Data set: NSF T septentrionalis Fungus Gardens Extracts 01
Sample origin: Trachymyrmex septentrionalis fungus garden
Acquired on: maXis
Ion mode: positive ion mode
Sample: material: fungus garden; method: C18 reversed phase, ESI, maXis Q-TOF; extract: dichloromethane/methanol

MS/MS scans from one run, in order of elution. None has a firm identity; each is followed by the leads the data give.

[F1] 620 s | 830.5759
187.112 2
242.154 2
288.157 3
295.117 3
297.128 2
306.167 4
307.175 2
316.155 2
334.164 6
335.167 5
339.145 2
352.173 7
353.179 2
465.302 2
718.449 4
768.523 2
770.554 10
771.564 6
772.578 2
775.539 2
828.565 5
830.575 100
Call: Losses from the precursor: C2H4O2 to 770.554.

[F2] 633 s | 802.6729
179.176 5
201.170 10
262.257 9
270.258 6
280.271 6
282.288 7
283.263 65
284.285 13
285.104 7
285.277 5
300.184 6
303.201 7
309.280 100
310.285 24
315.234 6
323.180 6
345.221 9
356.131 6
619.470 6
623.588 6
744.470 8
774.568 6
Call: Best ion formula, uncertain: C46H92NO9+. A better scan would help confirm this. Confidence 0.69.
Structure candidates for C46H88O9 [M+NH4]+, most likely first: 0.12 CCCCCCCCC=CCCCCCCCC(=O)OCCOCCOCCOCCOCCOCCOC(=O)CCCCCCCCCCCCCCC (in silico); 0.88 not listed
Annotated peaks: 283.263 C18H35O2+; 309.280 C20H37O2+; 345.221 C25H29O+

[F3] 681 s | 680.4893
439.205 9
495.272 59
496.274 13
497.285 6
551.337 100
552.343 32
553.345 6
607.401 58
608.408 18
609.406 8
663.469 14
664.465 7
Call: Formula candidates: C42H66NO6+ (score 0.20, explains 59%).

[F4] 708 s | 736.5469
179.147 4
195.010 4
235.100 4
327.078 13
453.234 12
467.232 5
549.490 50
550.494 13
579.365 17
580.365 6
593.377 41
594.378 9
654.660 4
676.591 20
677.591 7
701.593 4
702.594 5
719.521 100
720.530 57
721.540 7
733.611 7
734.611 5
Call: Losses from the precursor: NH3 to 719.521. Formula candidates: C41H74N3O8+ (score 0.48, explains 60%).

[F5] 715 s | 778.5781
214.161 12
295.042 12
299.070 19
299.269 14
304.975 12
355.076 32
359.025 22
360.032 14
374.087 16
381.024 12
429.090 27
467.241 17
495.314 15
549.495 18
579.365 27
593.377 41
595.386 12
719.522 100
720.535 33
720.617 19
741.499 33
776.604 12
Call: Best ion formula, uncertain: C45H81NO7P+. A better scan would help confirm this.

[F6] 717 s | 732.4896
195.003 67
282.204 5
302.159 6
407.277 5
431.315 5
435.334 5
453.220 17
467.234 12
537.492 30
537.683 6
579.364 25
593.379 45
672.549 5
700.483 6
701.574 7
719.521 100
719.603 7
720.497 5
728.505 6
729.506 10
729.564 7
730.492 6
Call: Best ion formula, uncertain: C37H73NaO10P+. The selected precursor is its M+1 isotope peak. Confidence 0.58.

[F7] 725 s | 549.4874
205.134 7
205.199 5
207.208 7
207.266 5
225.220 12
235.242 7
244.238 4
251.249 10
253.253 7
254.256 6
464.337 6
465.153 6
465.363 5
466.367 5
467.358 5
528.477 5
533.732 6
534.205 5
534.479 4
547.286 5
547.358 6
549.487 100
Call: Best ion formula, uncertain: C35H65O4+.
